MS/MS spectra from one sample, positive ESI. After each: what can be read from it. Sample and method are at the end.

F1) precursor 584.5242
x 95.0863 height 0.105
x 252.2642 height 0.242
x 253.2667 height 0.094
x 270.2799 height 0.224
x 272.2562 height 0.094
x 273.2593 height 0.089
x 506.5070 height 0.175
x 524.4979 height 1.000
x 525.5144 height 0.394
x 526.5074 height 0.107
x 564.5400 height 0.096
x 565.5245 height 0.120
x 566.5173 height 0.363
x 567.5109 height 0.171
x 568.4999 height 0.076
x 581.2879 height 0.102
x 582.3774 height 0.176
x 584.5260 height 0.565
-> Ion formula probably C35H70NO5+. tR 9.8 min.

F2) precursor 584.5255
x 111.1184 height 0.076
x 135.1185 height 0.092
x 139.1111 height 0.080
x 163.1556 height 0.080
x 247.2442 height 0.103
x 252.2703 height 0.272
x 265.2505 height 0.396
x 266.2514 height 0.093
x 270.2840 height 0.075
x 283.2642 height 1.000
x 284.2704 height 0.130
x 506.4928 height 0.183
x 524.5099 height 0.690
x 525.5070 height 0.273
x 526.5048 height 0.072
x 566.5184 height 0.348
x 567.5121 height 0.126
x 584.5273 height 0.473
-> Composition C35H70NO5+; not identified further. A better scan would help confirm this. tR 9.6 min.

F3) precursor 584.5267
x 83.0866 height 0.063
x 247.2446 height 0.081
x 248.2419 height 0.040
x 252.2702 height 0.133 annotation C17H34N+
x 265.2533 height 0.394 annotation C18H33O+
x 266.2539 height 0.123
x 270.2817 height 0.053
x 283.2629 height 1.000 annotation C18H35O2+
x 284.2657 height 0.226
x 299.2587 height 0.043 annotation C18H35O3+
x 506.4893 height 0.045
x 524.5043 height 0.452 annotation C33H66NO3+ loss of C2H4O2
x 525.5054 height 0.129
x 526.5087 height 0.041
x 547.5121 height 0.094
x 566.5143 height 0.264 annotation C35H68NO4+ loss of H2O
x 567.5103 height 0.068
x 584.5275 height 0.402 annotation C35H70NO5+ (precursor)
-> Ion formula probably C35H70NO5+. tR 9.6 min.

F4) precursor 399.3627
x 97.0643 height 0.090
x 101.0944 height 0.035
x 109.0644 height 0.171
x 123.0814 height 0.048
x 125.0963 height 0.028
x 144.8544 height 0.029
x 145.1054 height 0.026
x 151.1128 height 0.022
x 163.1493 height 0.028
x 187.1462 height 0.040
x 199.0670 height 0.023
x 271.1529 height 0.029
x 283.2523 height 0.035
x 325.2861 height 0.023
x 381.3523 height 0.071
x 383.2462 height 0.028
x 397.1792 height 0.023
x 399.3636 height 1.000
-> C28H47O+; most likely C28H46O as [M+H]+. No structure assigned. tR 9.6 min.

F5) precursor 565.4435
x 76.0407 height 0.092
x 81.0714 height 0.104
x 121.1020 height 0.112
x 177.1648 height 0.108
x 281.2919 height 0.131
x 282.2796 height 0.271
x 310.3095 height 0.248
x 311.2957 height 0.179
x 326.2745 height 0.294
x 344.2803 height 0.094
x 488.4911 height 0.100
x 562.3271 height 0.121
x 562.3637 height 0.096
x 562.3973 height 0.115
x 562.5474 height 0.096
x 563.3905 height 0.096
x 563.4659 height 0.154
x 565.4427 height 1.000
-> Ion formula probably C32H62NaO6+. Another ion of the same compound would help confirm this. tR 9.7 min.

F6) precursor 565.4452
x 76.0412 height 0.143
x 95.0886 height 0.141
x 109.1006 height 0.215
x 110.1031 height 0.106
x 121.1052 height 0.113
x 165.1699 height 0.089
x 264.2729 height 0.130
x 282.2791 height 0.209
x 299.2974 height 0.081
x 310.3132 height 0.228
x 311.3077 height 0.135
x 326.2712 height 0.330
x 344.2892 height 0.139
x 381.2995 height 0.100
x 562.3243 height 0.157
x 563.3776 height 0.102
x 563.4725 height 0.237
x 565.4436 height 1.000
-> Ion formula probably C32H62NaO6+. Another ion of the same compound would help confirm this. Some main peaks are unassigned, so the spectrum may be mixed. tR 9.7 min.

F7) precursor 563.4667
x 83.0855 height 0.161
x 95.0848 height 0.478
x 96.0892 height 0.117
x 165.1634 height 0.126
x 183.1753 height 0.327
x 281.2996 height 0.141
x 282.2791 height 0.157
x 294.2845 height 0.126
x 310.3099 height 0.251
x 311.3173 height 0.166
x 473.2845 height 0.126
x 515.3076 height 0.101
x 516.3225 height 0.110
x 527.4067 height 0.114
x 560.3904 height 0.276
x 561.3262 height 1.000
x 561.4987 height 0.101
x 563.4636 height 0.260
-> Small ions: 165.1634 C12H21+, 95.0848 C7H11+, 83.0855 C6H11+. tR 9.6 min.

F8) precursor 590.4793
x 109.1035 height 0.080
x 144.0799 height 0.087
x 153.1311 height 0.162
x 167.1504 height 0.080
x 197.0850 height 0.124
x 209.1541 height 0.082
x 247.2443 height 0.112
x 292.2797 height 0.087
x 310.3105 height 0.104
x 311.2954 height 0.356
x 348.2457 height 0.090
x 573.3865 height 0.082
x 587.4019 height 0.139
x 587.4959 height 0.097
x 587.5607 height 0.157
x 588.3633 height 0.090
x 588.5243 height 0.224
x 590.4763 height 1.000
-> Ion formula probably C36H64NO5+. tR 9.8 min.

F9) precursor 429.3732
x 135.0805 height 0.022
x 137.0974 height 0.023
x 149.0969 height 0.021
x 163.1118 height 0.060 annotation C11H15O+
x 164.0833 height 0.046
x 165.0913 height 0.557 annotation C10H13O2+
x 166.0947 height 0.044
x 175.1117 height 0.028 annotation C12H15O+
x 177.0911 height 0.054 annotation C11H13O2+
x 187.1118 height 0.018
x 191.1059 height 0.052 annotation C12H15O2+
x 192.1106 height 0.017
x 205.1237 height 0.079
x 219.1386 height 0.035 annotation C14H19O2+
x 233.1541 height 0.023 annotation C15H21O2+
x 289.2157 height 0.020
x 427.3028 height 0.023
x 429.3732 height 1.000 annotation C29H49O2+ (precursor)
-> C29H49O2+; most likely C29H48O2 as [M+H]+. No structure assigned. tR 9.7 min.
Possible structures for C29H48O2 [M+H]+ (probability): C=C(C)CCCC(C)CCCC(C)CCCC1(C)CCc2c(C)c(O)c(C)c(C)c2O1, p=0.30; C=C(C)C(CCC(C)CCCC(C)C)CCC1(C)CCc2c(C)c(O)c(C)c(C)c2O1, p=0.03; other, p=0.67

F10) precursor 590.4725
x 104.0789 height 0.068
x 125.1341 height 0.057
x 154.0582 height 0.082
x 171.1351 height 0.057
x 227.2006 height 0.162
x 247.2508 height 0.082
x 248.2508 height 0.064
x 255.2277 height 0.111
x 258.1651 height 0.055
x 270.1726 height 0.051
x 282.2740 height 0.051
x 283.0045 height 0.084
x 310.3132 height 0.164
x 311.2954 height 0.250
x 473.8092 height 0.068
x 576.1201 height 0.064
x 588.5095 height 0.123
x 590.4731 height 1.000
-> Ion formula probably C34H65NNaO5+. Another ion of the same compound would help confirm this. tR 9.7 min.

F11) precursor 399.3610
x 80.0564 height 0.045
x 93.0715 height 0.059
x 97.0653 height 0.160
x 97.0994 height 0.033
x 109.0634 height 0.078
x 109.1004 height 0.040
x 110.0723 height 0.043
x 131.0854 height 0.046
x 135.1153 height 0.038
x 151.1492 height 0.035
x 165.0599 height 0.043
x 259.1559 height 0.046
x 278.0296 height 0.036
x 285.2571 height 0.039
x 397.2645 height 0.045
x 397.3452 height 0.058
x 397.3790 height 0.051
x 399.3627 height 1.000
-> Composition C28H47O+; not identified further. A better scan would help confirm this. tR 9.6 min.

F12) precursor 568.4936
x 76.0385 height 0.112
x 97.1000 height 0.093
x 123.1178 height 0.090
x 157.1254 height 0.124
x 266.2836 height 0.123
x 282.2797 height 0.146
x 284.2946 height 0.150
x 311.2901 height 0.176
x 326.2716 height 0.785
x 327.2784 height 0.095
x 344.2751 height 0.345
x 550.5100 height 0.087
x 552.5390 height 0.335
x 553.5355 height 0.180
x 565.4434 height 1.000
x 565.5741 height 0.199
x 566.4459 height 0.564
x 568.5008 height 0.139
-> Composition C34H66NO5+; not identified further. Some main peaks are unassigned, so the spectrum may be mixed. tR 9.7 min.

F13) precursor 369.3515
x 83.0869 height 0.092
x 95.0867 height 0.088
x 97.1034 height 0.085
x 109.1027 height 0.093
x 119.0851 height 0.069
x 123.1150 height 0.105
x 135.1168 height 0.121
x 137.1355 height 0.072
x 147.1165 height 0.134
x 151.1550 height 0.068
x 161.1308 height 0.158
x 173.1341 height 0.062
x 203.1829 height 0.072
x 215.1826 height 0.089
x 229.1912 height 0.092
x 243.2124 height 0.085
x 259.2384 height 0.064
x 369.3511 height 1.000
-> Composition C27H45+; not identified further. A better scan would help confirm this. tR 9.6 min.

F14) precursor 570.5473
x 137.1288 height 0.068
x 237.1722 height 0.064
x 255.2939 height 0.084
x 266.2704 height 0.110
x 266.2971 height 0.080
x 267.2186 height 0.065
x 267.2735 height 0.065
x 284.2964 height 0.417 annotation C18H38NO+
x 310.2734 height 0.090 annotation C19H36NO2+
x 312.2730 height 0.064
x 326.3107 height 0.102
x 534.5258 height 0.203 annotation C35H68NO2+ loss of 2 H2O
x 551.4988 height 0.142
x 552.5357 height 0.862 annotation C35H70NO3+ loss of H2O
x 553.4293 height 0.070
x 553.5426 height 0.150
x 568.5206 height 0.115
x 570.5445 height 1.000 annotation C35H72NO4+ (precursor)
-> C35H72NO4+; most likely C35H71NO4 as [M+H]+. No structure assigned. tR 9.6 min.

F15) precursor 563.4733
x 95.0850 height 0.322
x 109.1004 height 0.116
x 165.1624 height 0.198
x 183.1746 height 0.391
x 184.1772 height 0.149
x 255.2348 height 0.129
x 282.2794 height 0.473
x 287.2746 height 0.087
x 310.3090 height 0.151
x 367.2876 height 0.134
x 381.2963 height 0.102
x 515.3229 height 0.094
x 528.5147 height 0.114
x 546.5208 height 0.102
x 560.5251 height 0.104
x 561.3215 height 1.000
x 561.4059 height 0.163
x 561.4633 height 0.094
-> Small ions: 109.1004 C8H13+, 95.0850 C7H11+. tR 9.7 min.

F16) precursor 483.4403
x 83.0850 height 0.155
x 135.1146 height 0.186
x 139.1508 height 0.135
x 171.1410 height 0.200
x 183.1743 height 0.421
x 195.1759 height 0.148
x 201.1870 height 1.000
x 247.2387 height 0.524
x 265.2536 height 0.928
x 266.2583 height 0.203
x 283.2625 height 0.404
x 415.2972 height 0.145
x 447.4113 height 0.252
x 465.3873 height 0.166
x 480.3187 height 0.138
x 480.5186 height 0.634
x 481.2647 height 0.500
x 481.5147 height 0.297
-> C30H59O4+; most likely C30H58O4 as [M+H]+. No structure assigned. Some main peaks are unassigned, so the spectrum may be mixed. tR 9.7 min.

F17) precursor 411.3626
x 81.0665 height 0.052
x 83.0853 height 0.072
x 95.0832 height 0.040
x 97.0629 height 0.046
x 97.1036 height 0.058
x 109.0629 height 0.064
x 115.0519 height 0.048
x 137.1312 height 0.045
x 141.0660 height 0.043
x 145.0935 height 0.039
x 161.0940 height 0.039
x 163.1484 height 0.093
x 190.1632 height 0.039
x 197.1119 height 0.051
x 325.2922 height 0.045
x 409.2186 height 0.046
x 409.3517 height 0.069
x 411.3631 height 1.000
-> Composition C29H47O+; not identified further. tR 9.7 min.

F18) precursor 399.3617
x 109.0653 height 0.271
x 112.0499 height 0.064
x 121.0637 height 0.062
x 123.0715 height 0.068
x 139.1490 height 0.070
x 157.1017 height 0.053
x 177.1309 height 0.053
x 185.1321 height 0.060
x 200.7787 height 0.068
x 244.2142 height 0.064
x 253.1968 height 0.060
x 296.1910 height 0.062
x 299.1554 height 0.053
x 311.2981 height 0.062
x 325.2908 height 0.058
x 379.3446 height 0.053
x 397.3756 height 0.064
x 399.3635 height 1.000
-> Ion formula probably C28H47O+. tR 9.6 min.

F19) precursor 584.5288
x 81.0717 height 0.072
x 240.2696 height 0.103 annotation C16H34N+
x 252.2659 height 0.233
x 270.2801 height 0.179 annotation C17H36NO+
x 272.2553 height 0.087
x 281.2765 height 0.057
x 298.3069 height 0.113
x 506.4932 height 0.070 annotation C33H64NO2+ loss of C2H6O3
x 524.5048 height 1.000 annotation C33H66NO3+ loss of C2H4O2
x 525.5071 height 0.346
x 548.5424 height 0.090
x 564.5349 height 0.075
x 566.5148 height 0.355 annotation C35H68NO4+ loss of H2O
x 567.5151 height 0.129
x 567.5617 height 0.179
x 582.5314 height 0.069
x 582.8201 height 0.070
x 584.5218 height 0.467 annotation C35H70NO5+ (precursor)
-> Ion formula probably C35H70NO5+. A better scan would help confirm this. tR 9.8 min.

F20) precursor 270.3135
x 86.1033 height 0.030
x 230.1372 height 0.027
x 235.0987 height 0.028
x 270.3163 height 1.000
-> Ion formula probably C18H40N+. A better scan would help confirm this. tR 9.8 min.

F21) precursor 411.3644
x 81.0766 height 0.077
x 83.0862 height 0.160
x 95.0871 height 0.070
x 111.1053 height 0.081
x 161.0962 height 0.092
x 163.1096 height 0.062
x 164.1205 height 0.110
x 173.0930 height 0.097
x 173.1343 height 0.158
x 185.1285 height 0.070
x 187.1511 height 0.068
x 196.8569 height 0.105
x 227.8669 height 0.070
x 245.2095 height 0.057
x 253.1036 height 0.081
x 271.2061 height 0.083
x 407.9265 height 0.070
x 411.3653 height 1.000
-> Small ions: 83.0862 C6H11+. tR 9.7 min.

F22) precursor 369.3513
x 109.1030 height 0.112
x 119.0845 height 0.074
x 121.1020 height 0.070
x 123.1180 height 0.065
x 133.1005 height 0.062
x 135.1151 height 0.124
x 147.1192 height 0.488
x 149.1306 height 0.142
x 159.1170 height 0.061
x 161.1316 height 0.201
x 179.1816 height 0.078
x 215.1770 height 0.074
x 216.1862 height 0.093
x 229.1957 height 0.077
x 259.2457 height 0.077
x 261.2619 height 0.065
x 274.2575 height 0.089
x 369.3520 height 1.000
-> Composition C27H45+; not identified further. tR 9.6 min.

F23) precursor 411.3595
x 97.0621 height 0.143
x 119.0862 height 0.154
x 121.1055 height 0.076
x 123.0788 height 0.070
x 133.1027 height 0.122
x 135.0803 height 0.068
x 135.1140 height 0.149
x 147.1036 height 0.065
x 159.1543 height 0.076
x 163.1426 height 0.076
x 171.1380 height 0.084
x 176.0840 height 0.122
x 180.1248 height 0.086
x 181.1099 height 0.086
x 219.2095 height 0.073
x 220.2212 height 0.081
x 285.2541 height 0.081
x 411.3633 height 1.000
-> Ion formula probably C29H47O+. A better scan would help confirm this. tR 9.7 min.

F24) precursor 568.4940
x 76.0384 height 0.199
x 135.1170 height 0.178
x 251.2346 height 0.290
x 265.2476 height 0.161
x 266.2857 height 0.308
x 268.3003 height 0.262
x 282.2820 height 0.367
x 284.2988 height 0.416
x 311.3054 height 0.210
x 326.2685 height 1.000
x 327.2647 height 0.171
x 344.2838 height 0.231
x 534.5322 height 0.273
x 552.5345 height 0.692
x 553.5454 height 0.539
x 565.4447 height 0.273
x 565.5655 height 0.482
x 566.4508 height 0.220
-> Ion formula probably C34H66NO5+. Some main peaks are unassigned, so the spectrum may be mixed. tR 9.7 min.

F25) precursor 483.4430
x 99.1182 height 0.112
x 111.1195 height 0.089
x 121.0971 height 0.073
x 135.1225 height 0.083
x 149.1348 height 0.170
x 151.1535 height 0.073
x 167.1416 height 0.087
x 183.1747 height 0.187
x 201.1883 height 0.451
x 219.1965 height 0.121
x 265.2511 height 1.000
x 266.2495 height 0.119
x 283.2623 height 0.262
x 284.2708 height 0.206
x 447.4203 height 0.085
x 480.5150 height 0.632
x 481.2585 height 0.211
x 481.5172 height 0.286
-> Composition C30H59O4+; not identified further. A better scan would help confirm this. tR 9.6 min.

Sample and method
Organism: Homo sapiens
Acquired on: maXis
Preparation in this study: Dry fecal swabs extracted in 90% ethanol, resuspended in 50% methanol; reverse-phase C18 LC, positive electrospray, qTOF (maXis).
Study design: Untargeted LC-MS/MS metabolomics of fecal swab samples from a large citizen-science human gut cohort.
Clinical group: unhealthy (not otherwise specified)
Extract: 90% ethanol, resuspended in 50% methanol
Material: feces
Data set: AmericanGut3K dataset
Keywords: Fecal
